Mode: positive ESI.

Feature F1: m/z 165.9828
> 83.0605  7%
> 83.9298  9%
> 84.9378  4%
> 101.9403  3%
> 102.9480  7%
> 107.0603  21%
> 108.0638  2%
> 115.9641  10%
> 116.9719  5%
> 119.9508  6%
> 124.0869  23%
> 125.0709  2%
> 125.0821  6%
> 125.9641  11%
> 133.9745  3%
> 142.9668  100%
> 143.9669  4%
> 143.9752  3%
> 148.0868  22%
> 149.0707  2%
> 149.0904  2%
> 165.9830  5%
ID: Likely inorganic or metal-containing ion. Retention 5.9 min.

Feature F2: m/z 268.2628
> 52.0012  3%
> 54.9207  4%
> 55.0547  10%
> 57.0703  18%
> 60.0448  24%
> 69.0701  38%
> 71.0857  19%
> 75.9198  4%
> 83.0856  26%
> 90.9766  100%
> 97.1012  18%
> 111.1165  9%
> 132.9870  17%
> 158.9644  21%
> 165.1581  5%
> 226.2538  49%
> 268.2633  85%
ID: Tentative composition C17H34NO+. Retention 5.8 min.
Peaks:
m/z 55.0547 C4H7+
m/z 57.0703 C4H9+
m/z 60.0448 C2H6NO+
m/z 69.0701 C5H9+
m/z 71.0857 C5H11+
m/z 83.0856 C6H11+
m/z 97.1012 C7H13+
m/z 111.1165 C8H15+
m/z 226.2538 C15H32N+
m/z 268.2633 C17H34NO+ (precursor)
Chance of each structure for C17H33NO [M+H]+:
0.22 N-[(E)-pentadec-2-enyl]acetamide, CCCCCCCCCCCCC=CCNC(C)=O
0.78 something else

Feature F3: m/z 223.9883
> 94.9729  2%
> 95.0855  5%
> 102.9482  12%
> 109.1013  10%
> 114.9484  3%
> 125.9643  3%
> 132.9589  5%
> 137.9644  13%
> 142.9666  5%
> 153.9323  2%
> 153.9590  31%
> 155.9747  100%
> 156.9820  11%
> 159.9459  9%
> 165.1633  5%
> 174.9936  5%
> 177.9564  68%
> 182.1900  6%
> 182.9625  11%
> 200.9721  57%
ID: Likely inorganic or metal-containing ion. Retention 5.8 min.

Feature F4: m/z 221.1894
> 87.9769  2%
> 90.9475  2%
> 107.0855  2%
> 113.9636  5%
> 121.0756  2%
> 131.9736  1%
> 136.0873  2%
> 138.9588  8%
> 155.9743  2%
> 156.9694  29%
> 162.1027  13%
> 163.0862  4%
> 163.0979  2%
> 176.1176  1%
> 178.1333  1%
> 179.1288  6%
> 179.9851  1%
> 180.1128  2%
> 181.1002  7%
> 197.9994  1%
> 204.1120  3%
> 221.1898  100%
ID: Tentative composition C15H25O+. This spectrum alone may not be enough to confirm it. Retention 5.8 min.

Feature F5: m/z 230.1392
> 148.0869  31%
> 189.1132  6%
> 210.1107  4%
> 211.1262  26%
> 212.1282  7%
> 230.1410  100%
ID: Likely formula C12H15N5 ([M+H]+, ion C12H16N5+). Class: Diazines. This scan alone may not settle the call. Retention 5.8 min.
Peaks:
m/z 148.0869 C8H10N3+
m/z 189.1132 C10H13N4+
m/z 230.1410 C12H16N5+ (precursor)
Chance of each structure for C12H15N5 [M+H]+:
0.17 Cc1cc(Nc2cc(C)nc(C)n2)nc(C)n1
0.05 Cc1cc(Nc2nc(C)cc(C)n2)nc(C)n1 (in silico)
0.04 Cc1cc(C)nc(Nc2nc(C)cc(C)n2)n1
0.03 Cc1cc(C)nc(Cc2nc(C)nc(C)n2)n1
0.71 something else

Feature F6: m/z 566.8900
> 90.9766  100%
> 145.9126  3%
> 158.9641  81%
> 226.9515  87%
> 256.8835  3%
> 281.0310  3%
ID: Likely inorganic or metal-containing ion. Retention 5.8 min.

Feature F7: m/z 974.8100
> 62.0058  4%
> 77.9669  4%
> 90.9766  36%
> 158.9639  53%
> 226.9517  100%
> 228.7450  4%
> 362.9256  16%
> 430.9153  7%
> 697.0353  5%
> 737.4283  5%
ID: Likely salt cluster ion: C14H10O24F6Na13+. Retention 5.9 min.

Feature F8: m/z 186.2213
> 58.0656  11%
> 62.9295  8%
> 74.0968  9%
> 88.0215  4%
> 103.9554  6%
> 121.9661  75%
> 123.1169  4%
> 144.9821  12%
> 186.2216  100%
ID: Tentative composition C12H28N+. Retention 5.8 min.

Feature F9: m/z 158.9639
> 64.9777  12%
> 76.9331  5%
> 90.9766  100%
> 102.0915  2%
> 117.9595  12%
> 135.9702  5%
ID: Likely inorganic or metal-containing ion. Retention 5.9 min.

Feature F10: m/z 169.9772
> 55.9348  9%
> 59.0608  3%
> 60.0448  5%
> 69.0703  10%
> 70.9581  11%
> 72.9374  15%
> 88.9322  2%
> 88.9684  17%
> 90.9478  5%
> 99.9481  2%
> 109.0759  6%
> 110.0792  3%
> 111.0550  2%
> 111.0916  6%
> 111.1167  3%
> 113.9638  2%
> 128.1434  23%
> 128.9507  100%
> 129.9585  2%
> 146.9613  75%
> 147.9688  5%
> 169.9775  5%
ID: Likely inorganic or metal-containing ion. Retention 5.9 min.

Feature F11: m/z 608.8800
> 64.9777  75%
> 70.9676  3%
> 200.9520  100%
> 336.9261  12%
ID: Likely inorganic or metal-containing ion. Retention 5.9 min.

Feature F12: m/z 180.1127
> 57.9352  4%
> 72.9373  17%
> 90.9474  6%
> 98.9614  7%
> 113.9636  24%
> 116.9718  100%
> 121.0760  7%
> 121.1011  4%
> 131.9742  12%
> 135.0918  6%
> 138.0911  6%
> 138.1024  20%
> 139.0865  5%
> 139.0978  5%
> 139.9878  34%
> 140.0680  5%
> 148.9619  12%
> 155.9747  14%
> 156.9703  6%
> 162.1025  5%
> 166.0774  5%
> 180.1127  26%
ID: Tentative composition C9H14N3O+. This scan alone may not settle the call. Much of the strong signal is not assigned to this ion. Retention 5.8 min.

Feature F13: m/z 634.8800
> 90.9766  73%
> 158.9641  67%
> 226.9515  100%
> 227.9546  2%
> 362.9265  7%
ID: Likely inorganic or metal-containing ion. Retention 5.8 min.

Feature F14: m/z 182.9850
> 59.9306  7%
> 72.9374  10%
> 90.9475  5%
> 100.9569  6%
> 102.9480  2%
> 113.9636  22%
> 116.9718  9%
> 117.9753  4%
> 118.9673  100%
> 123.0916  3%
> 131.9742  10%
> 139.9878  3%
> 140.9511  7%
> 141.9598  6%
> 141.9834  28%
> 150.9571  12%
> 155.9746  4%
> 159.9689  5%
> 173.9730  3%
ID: Likely inorganic or metal-containing ion. Retention 5.9 min.

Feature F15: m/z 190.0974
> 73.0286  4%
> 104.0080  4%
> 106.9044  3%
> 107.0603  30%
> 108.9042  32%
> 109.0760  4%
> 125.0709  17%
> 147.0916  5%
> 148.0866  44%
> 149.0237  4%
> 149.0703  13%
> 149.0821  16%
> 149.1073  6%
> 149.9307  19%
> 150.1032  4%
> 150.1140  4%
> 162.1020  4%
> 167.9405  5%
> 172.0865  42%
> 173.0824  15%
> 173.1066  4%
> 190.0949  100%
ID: Neutral losses: H2O to 172.0865, C2H2O to 148.0866, HNCO to 147.0916. Formula: undetermined. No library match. Retention 5.8 min.

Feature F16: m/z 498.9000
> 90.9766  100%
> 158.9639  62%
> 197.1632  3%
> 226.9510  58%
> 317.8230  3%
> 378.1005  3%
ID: Likely salt cluster ion: C7H3O10F6Na6+. Retention 5.8 min.

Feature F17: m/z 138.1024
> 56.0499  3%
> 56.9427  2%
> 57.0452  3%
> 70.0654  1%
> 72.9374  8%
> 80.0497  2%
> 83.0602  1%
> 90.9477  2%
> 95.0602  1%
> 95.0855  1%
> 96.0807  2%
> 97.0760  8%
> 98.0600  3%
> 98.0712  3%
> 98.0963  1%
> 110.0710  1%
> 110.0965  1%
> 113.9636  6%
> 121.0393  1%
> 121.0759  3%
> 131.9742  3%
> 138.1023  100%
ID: Composition C7H12N3+; not identified further. Retention 5.8 min.
Peaks:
m/z 56.0499 C3H6N+
m/z 57.0452 C2H5N2+
m/z 70.0654 C4H8N+
m/z 80.0497 C5H6N+
m/z 83.0602 C4H7N2+
m/z 95.0602 C5H7N2+
m/z 96.0807 C6H10N+
m/z 97.0760 C5H9N2+
m/z 98.0712 C4H8N3+
m/z 98.0963 C6H12N+
m/z 110.0710 C5H8N3+
m/z 121.0759 C7H9N2+
m/z 138.1023 C7H12N3+ (precursor)

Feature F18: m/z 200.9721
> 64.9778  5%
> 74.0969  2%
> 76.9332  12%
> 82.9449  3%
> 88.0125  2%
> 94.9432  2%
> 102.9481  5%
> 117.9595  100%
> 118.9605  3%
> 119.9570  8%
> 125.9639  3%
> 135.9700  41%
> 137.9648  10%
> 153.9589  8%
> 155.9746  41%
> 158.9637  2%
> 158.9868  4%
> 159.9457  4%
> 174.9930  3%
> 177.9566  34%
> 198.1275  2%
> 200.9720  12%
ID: Likely inorganic or metal-containing ion. Retention 5.9 min.

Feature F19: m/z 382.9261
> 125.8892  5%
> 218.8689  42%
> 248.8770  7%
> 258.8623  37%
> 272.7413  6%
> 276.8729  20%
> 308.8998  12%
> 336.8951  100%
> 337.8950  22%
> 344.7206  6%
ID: Likely inorganic or metal-containing ion. Retention 5.9 min.

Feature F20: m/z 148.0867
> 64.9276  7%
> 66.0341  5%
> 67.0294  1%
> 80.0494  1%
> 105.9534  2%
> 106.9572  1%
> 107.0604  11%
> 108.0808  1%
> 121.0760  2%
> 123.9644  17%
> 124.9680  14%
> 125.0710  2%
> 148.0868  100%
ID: Composition C8H10N3+; not identified further. May be an in-source fragment. Retention 5.8 min.

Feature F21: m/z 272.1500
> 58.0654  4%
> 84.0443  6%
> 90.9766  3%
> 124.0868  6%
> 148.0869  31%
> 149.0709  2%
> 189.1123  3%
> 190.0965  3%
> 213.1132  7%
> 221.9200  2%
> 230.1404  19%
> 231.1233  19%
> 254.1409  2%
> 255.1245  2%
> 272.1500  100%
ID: Neutral losses: C2H2O to 230.1404. Formula: undetermined. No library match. Retention 5.8 min.

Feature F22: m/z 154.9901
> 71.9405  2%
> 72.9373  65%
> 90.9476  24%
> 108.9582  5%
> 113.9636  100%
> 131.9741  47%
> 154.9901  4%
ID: Likely inorganic or metal-containing ion. Retention 5.9 min.

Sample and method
Instrument: Q Exactive
This injection: run type: blank
Dataset: Fecal characterization test dataset
Accession: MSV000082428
